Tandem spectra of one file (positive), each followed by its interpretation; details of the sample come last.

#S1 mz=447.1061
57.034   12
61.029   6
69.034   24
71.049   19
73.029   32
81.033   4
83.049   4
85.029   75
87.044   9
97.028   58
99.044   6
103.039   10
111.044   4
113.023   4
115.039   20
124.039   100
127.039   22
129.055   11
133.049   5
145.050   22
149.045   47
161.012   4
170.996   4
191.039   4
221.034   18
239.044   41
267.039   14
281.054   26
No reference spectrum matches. Formula candidates: C17H23N2O10S+, score 0.72. The first would be C17H22N2O10S as [M+H]+. If C17H23N2O10S+: peaks explained: 281.054 C15H9N2O4+, 239.044 C13H7N2O3+, 149.045 C5H9O5+, 145.050 C6H9O4+, 133.049 C5H9O4+, 129.055 C6H9O3+, 127.039 C6H7O3+, 124.039 C6H6NO2+, 115.039 C5H7O3+, 103.039 C4H7O3+, 99.044 C5H7O2+, 97.028 C5H5O2+, 87.044 C4H7O2+, 85.029 C4H5O2+, 83.049 C5H7O+, 73.029 C3H5O2+, 71.049 C4H7O+, 69.034 C4H5O+, 61.029 C2H5O2+, 57.034 C3H5O+. Eluted at 19 s.

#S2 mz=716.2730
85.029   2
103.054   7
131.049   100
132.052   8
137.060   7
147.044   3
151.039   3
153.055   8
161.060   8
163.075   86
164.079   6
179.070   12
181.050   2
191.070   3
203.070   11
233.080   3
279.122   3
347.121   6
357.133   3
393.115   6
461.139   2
[M+NH4]+ of C32H42O17; a weak lead is COc1cc(C2OCC3(O)C(c4ccc(OC5OC(CO)C(O)C(O)C5O)c(OC)c4)OCC23)ccc1OC1OC(CO)C(O)C(O)C1O or something close to it. Class: Lignan glycosides. Eluted at 119 s.
Candidates for C32H42O17 [M+NH4]+, with the chance of each: COc1cc(C2OCC3(O)C(c4ccc(OC5OC(CO)C(O)C(O)C5O)c(OC)c4)OCC23)ccc1OC1OC(CO)C(O)C(O)C1O, p=0.41; not listed, p=0.59
Peak formulas, by exact mass: m/z 203.070 C12H11O3+; m/z 179.070 C10H11O3+; m/z 163.075 C10H11O2+; m/z 161.060 C10H9O2+; m/z 153.055 C8H9O3+; m/z 131.049 C9H7O+; m/z 103.054 C8H7+

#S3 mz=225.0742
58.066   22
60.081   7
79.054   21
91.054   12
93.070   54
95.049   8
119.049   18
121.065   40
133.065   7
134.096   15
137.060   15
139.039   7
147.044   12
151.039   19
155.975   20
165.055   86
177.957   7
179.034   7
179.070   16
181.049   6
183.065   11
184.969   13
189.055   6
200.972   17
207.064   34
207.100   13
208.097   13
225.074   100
Ion formula probably C11H13O5+. A better scan would help confirm this. Eluted at 63 s.
Candidates for C11H12O5 [M+H]+, with the chance of each: Elenolide, CC=C(C=O)C1CC(=O)OC=C1C(=O)OC, p=0.08; COC(=O)C1=C(C(=O)OC)C2CC1C1OC21, p=0.03; not listed, p=0.89
Peak formulas, by exact mass: m/z 225.074 C11H13O5+ precursor; m/z 207.064 C11H11O4+ loss of H2O; m/z 189.055 C11H9O3+ loss of 2 H2O; m/z 183.065 C9H11O4+ loss of C2H2O; m/z 181.049 C9H9O4+ loss of C2H4O; m/z 179.070 C10H11O3+ loss of CH2O2; m/z 179.034 C9H7O4+ loss of C2H6O; m/z 165.055 C9H9O3+ loss of C2H4O2; m/z 151.039 C8H7O3+ loss of C3H6O2; m/z 147.044 C9H7O2+ loss of C2H6O3; m/z 139.039 C7H7O3+ loss of C4H6O2; m/z 133.065 C9H9O+ loss of C2H4O4; m/z 121.065 C8H9O+; m/z 119.049 C8H7O+; m/z 95.049 C6H7O+; m/z 93.070 C7H9+; m/z 91.054 C7H7+; m/z 79.054 C6H7+

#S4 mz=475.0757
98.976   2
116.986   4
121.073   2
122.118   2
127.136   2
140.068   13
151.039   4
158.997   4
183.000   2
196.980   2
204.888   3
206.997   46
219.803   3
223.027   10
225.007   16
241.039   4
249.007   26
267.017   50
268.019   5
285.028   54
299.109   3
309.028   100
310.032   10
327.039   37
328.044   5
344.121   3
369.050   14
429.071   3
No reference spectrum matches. Formula candidates: C20H21NaO10P+, score 0.11. Eluted at 38 s.

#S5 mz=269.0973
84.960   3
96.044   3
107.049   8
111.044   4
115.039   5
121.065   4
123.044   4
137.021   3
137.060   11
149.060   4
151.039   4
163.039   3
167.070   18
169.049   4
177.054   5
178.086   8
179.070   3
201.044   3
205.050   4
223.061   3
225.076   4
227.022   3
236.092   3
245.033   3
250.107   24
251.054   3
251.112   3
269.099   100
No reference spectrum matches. Formula: undetermined. Low-mass fragments fit 123.044 C7H7O2+, 115.039 C5H7O3+, 111.044 C6H7O2+. Eluted at 37 s.

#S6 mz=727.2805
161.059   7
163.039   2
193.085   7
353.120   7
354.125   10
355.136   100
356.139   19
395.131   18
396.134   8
Ion formula probably C34H47O17+. This ion alone may not settle the call. Eluted at 101 s.

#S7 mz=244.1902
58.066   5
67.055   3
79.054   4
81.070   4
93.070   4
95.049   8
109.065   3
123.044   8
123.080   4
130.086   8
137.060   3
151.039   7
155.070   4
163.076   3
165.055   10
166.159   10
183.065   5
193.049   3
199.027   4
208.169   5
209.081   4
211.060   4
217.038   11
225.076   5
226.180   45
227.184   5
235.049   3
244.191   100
Ion formula probably C13H26NO3+. Eluted at 99 s.
Peak formulas, by exact mass: m/z 244.191 C13H26NO3+ precursor; m/z 226.180 C13H24NO2+ loss of H2O; m/z 208.169 C13H22NO+ loss of 2 H2O; m/z 166.159 C11H20N+ loss of C2H6O3; m/z 130.086 C6H12NO2+; m/z 123.080 C8H11O+; m/z 123.044 C7H7O2+; m/z 109.065 C7H9O+; m/z 95.049 C6H7O+; m/z 93.070 C7H9+; m/z 81.070 C6H9+; m/z 79.054 C6H7+; m/z 67.055 C5H7+; m/z 58.066 C3H8N+

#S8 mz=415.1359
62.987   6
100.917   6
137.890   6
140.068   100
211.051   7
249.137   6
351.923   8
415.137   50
Ion formula probably C20H24NaO8+. This ion alone may not settle the call. Much of the strong signal is not assigned to this ion. Eluted at 72 s.

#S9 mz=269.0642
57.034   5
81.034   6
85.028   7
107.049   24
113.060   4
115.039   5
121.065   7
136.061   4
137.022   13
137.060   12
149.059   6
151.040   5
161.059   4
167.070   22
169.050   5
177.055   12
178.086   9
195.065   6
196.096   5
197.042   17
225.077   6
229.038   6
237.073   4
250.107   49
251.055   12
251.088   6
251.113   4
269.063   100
Ion formula probably C10H14NaO7+. This ion alone may not settle the call. Eluted at 40 s.
Peak formulas, by exact mass: m/z 269.063 C10H14NaO7+ precursor; m/z 197.042 C7H10NaO5+ loss of C3H4O2; m/z 195.065 C10H11O4+ loss of H3NaO3; m/z 177.055 C10H9O3+ loss of H5NaO4; m/z 169.050 C8H9O4+; m/z 167.070 C9H11O3+; m/z 151.040 C8H7O3+; m/z 149.059 C9H9O2+; m/z 137.022 C5H6NaO3+; m/z 121.065 C8H9O+; m/z 115.039 C5H7O3+; m/z 113.060 C6H9O2+; m/z 107.049 C7H7O+; m/z 85.028 C4H5O2+; m/z 81.034 C5H5O+; m/z 57.034 C3H5O+

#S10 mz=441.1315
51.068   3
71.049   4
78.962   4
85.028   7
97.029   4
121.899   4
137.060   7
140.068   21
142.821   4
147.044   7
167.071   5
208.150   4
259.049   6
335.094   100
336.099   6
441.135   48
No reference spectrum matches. Formula: undetermined. Low-mass fragments fit 167.071 C9H11O3+, 85.028 C4H5O2+. Eluted at 97 s.

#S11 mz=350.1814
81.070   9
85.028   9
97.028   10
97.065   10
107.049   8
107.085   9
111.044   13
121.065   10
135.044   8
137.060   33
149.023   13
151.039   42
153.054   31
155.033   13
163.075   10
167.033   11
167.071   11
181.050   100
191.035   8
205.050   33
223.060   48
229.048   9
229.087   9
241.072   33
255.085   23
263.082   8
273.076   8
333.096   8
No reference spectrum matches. Formula: undetermined. Low-mass fragments fit 111.044 C6H7O2+, 107.085 C8H11+, 107.049 C7H7O+, 85.028 C4H5O2+, 81.070 C6H9+. Eluted at 127 s.

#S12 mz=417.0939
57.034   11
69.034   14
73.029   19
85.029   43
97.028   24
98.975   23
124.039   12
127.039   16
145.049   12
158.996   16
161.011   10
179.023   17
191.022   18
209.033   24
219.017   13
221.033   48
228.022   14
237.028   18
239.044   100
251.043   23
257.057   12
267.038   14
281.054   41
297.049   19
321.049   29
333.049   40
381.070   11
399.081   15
Reads as metal adduct ion. Eluted at 19 s.

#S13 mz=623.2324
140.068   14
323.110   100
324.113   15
[2M+Na]+ of C14H20O7; a weak lead is Salidroside, OCC1OC(OCCc2ccc(O)cc2)C(O)C(O)C1O or something close to it. This ion alone may not settle the call. Eluted at 64 s.
Peak formulas, by exact mass: m/z 323.110 C14H20NaO7+

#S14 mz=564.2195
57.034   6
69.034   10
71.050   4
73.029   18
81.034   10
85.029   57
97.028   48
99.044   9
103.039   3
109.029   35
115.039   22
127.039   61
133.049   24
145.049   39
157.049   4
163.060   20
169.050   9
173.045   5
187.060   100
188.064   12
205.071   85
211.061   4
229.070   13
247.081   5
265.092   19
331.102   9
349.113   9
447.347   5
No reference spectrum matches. Formula candidates: C24H39NO12P+, score 0.56. If C24H39NO12P+: main product ions: 331.102 C14H19O9+, 265.092 C10H17O8+, 247.081 C10H15O7+, 229.070 C10H13O6+, 205.071 C8H13O6+, 187.060 C8H11O5+, 173.045 C7H9O5+, 169.050 C8H9O4+, 163.060 C6H11O5+, 145.049 C6H9O4+, 133.049 C5H9O4+, 127.039 C6H7O3+, 115.039 C5H7O3+, 109.029 C6H5O2+, 99.044 C5H7O2+, 97.028 C5H5O2+, 85.029 C4H5O2+, 81.034 C5H5O+, 73.029 C3H5O2+, 71.050 C4H7O+, 69.034 C4H5O+, 57.034 C3H5O+. Eluted at 22 s.

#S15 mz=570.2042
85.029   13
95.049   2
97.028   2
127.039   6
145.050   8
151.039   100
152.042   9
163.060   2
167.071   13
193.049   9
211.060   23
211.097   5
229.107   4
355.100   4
[M+NH4]+ of C22H32O16; a weak lead is CC=C1C(OC2OC(COC3OC(CO)C(O)C(O)C3O)C(O)C(O)C2O)OC=C(C(=O)O)C1CC(=O)O or something close to it. Class: Prenol lipids. Eluted at 35 s.
Candidates for C22H32O16 [M+NH4]+, with the chance of each: CC=C1C(OC2OC(COC3OC(CO)C(O)C(O)C3O)C(O)C(O)C2O)OC=C(C(=O)O)C1CC(=O)O, p=0.12; CC=C1C(OC2OC(CO)C(OC3OC(CO)C(O)C(O)C3O)C(O)C2O)OC=C(C(=O)O)C1CC(=O)O, p=0.08; not listed, p=0.80
Peak formulas, by exact mass: m/z 211.097 C11H15O4+; m/z 211.060 C10H11O5+; m/z 193.049 C10H9O4+; m/z 167.071 C9H11O3+; m/z 151.039 C8H7O3+; m/z 145.050 C6H9O4+; m/z 127.039 C6H7O3+; m/z 85.029 C4H5O2+

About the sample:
Source: Mus musculus
MS platform: Q Exactive
Study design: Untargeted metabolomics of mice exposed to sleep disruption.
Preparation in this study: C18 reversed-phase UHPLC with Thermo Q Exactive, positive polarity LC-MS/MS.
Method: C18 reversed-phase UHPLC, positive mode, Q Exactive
Strain: C57BL/6N
Treatment: sleep disruption (group not specified)
Study: ONR MouseStudy
Keywords: Sleep disruption
Accession: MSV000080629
